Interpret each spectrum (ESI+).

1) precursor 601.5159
strong (>30%): 601.5157 [C39H69O4+ precursor] 121.1007 [C9H13+] 109.1008 [C8H13+] 95.0853 [C7H11+]
medium (5-30%): 314.2755 265.2513 [C18H33O+] 263.2357 [C18H31O+] 247.2410 [C18H31+] 175.1475 [C13H19+] 163.1474 [C12H19+] 161.1318 [C12H17+] 151.1476 [C11H19+] 149.1318 [C11H17+] 147.1162 [C11H15+] 137.1317 [C10H17+] 135.1162 [C10H15+] 133.1005 [C10H13+] 123.1163 [C9H15+] 119.0850 [C9H11+] 111.1163 [C8H15+] 107.0852 [C8H11+] 105.0693 [C8H9+] 97.1009 [C7H13+] 93.0696 [C7H9+] 91.0540 [C7H7+]
weak (<5%): 313.2724 [C19H37O3+] 245.2260 [C18H29+] 239.2359 [C16H31O+] 189.1628 [C14H21+] 177.1625 [C13H21+] 165.1634 [C12H21+] 153.1267 [C10H17O+] 131.0854 [C10H11+] 113.0959 [C7H13O+] 111.0799 [C7H11O+] 97.0644 [C6H9O+]
Annotation?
Ion C39H69O4+, likely [M+H-H2O]+ of C39H70O5; structure open. Confidence 0.83. Elutes at 39.4 min.

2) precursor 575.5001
strong (>30%): 575.5005 [C37H67O4+ precursor] 123.1163 [C9H15+] 109.1008 [C8H13+] 95.0852 [C7H11+]
medium (5-30%): 263.2358 [C18H31O+] 245.2252 [C18H29+] 239.2359 [C16H31O+] 175.1473 [C13H19+] 163.1472 [C12H19+] 161.1320 [C12H17+] 151.1473 [C11H19+] 149.1317 [C11H17+] 147.1160 [C11H15+] 137.1318 [C10H17+] 135.1163 [C10H15+] 133.1005 [C10H13+] 121.1007 [C9H13+] 119.0850 [C9H11+] 111.1164 [C8H15+] 107.0851 [C8H11+] 105.0695 [C8H9+] 97.1008 [C7H13+] 93.0696 [C7H9+] 91.0538 [C7H7+]
weak (<5%): 189.1627 [C14H21+] 165.1632 [C12H21+] 153.1264 [C10H17O+]
Annotation?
Tentative composition C37H67O4+. Confidence 0.56. Elutes at 39.5 min.

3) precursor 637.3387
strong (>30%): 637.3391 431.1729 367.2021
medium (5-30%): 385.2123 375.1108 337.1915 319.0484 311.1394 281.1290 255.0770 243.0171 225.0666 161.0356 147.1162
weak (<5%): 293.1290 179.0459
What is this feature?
Small ions: 147.1162 C11H15+. Ranked ion formulas (unconfirmed): C34H55O7P2+ (score 0.29, explains 95%). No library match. Elutes at 39.6 min.

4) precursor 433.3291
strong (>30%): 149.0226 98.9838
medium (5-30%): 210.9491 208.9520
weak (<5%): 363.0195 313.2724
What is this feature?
Tentative composition C27H45O4+. Some main peaks are unassigned, so the spectrum may be mixed. Elutes at 39.8 min.

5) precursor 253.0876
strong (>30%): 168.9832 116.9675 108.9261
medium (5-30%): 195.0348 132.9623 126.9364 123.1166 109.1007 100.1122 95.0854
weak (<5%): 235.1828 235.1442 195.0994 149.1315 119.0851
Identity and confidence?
Small ions: 123.1166 C9H15+, 109.1007 C8H13+, 95.0854 C7H11+. No confident formula. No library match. Elutes at 39.9 min.

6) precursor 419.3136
strong (>30%): 149.0225 [C8H5O3+]
medium (5-30%): 361.0131 322.1554 265.2534
weak (<5%): 376.9669 348.9666 339.7973 125.1388
Annotation?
Ion C26H43O4+, likely [M+H]+ of C26H42O4; structure open. Confidence 0.70. Elutes at 40.2 min.
Possible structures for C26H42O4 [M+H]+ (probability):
  Diisononyl phthalate, CC(C)CCCCCCOC(=O)c1ccccc1C(=O)OCCCCCCC(C)C, p=0.25
  Octyl decyl phthalate, CCCCCCCCCCOC(=O)c1ccccc1C(=O)OCCCCCCCC, p=0.05
  2-O-(5-methylhexyl) 1-O-undecyl benzene-1,2-dicarboxylate, CCCCCCCCCCCOC(=O)c1ccccc1C(=O)OCCCCC(C)C, p=0.04
  1-O-dodecyl 2-O-(4-methylpentyl) benzene-1,2-dicarboxylate, CCCCCCCCCCCCOC(=O)c1ccccc1C(=O)OCCCC(C)C, p=0.04
  2-O-butan-2-yl 1-O-tetradecyl benzene-1,2-dicarboxylate, CCCCCCCCCCCCCCOC(=O)c1ccccc1C(=O)OC(C)CC, p=0.04
  none of these, p=0.58

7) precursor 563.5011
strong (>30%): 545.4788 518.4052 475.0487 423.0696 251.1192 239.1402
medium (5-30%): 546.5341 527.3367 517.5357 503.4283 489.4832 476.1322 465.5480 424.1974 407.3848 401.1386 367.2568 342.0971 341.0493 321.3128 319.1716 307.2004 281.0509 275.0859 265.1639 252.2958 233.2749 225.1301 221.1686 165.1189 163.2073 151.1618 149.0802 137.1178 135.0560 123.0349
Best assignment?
Composition C36H67O4+; not identified further. A better scan would help confirm this. Some main peaks are unassigned, so the spectrum may be mixed. Elutes at 40.4 min.

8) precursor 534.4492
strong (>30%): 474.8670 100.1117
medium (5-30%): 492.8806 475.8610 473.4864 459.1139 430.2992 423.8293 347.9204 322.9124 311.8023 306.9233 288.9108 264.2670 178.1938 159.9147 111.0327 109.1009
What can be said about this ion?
Small ions: 109.1009 C8H13+, 100.1117 C6H14N+. No confident formula. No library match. Elutes at 40.4 min.

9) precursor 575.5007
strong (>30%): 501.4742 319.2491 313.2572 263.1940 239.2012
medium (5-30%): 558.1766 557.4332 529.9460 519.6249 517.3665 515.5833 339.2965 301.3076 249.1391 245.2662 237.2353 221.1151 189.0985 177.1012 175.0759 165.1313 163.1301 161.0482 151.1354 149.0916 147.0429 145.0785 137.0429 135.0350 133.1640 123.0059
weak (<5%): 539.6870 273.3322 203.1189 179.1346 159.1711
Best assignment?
Composition C37H67O4+; not identified further. A better scan would help confirm this. Some main peaks are unassigned, so the spectrum may be mixed. Elutes at 40.6 min.

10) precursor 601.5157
strong (>30%): 135.1162 [C10H15+] 121.1008 [C9H13+] 109.1009 [C8H13+] 107.0852 [C8H11+] 95.0853 [C7H11+] 93.0697 [C7H9+]
medium (5-30%): 601.5145 [C39H69O4+ precursor] 175.1474 [C13H19+] 163.1475 [C12H19+] 161.1320 [C12H17+] 149.1317 [C11H17+] 147.1167 [C11H15+] 137.1317 [C10H17+] 133.1006 [C10H13+] 123.1165 [C9H15+] 119.0852 [C9H11+] 111.1168 [C8H15+] 105.0693 [C8H9+] 97.1009 [C7H13+] 91.0540 [C7H7+]
weak (<5%): 289.2498 [C20H33O+] 177.1622 [C13H21+] 131.0844 [C10H11+] 97.0644 [C6H9O+]
Identity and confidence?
Ion C39H69O4+, likely [M+H-H2O]+ of C39H70O5; structure open. Confidence 0.80. Elutes at 40.6 min.

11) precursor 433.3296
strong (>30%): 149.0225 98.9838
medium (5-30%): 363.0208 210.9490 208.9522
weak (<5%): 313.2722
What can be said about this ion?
Tentative composition C27H45O4+. Some main peaks are unassigned, so the spectrum may be mixed. Elutes at 40.9 min.

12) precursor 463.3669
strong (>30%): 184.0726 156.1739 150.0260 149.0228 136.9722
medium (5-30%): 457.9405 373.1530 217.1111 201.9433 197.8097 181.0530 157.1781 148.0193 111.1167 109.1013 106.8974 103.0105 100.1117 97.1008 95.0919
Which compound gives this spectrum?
Small ions: 156.1739 C10H22N+, 111.1167 C8H15+, 109.1013 C8H13+, 100.1117 C6H14N+, 97.1008 C7H13+. No confident formula. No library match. Elutes at 41.2 min.

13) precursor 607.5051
strong (>30%): 279.2668 [C19H35O+] 109.1009 [C8H13+] 95.0852 [C7H11+]
medium (5-30%): 533.4634 267.2695 149.1320 [C11H17+] 147.1159 [C11H15+] 145.0997 [C11H13+] 137.1311 [C10H17+] 135.1160 [C10H15+] 133.1003 [C10H13+] 131.0853 [C10H11+] 123.1164 [C9H15+] 121.1006 [C9H13+] 119.0852 [C9H11+] 111.1166 [C8H15+] 107.0852 [C8H11+] 105.0694 [C8H9+] 97.1008 [C7H13+] 97.0645 [C6H9O+] 93.0696 [C7H9+] 91.0538 [C7H7+]
weak (<5%): 308.0042 159.1161 [C12H15+] 143.0855 [C11H11+] 123.8759 119.9244
Identity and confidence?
Tentative composition C41H67O3+. Elutes at 41.3 min.

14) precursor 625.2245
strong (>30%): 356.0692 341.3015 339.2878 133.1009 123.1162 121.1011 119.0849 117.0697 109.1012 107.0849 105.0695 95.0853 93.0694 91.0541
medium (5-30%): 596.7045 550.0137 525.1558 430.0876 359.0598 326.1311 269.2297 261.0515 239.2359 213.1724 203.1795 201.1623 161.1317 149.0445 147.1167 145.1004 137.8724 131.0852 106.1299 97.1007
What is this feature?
Small ions: 161.1317 C12H17+, 147.1167 C11H15+, 145.1004 C11H13+, 133.1009 C10H13+, 131.0852 C10H11+, 123.1162 C9H15+, 121.1011 C9H13+, 119.0849 C9H11+, 117.0697 C9H9+, 109.1012 C8H13+, 107.0849 C8H11+, 105.0695 C8H9+, 97.1007 C7H13+, 95.0853 C7H11+, 93.0694 C7H9+, 91.0541 C7H7+. No confident formula. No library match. Elutes at 41.3 min.

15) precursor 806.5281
strong (>30%): 184.0724 [C5H15NO4P+]
medium (5-30%): 806.5341 [C45H77NO9P+ precursor] 625.5136 607.5076 [C41H67O3+] 195.0349 185.0758 102.0546 [C4H8NO2+]
weak (<5%): 533.4658 [C31H66O4P+]
Which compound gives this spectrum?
Tentative composition C45H77NO9P+. Elutes at 41.7 min.

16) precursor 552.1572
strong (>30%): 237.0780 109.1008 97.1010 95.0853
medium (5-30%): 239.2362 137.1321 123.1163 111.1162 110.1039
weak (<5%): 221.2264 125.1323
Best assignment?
Small ions: 137.1321 C10H17+, 123.1163 C9H15+, 111.1162 C8H15+, 109.1008 C8H13+, 97.1010 C7H13+, 95.0853 C7H11+. Ranked ion formulas (unconfirmed): C20H31N3O13P+ (score 0.13, explains 81%). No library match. Elutes at 41.8 min.

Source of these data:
Source: Mus musculus
Acquired on: LTQ Orbitrap Velos Pro
Study design: Lipidomics of mouse lung after infection with wild-type or mutant H7N9 influenza virus, compared with mock inoculation. Lungs were collected at 1, 2, 4 and 7 days after infection with about 5 biological replicates per group.
Sample metadata: method: lipidomics LC-MS/MS positive mode, LTQ Orbitrap Velos Pro; time: 2 days; material: lung
Study: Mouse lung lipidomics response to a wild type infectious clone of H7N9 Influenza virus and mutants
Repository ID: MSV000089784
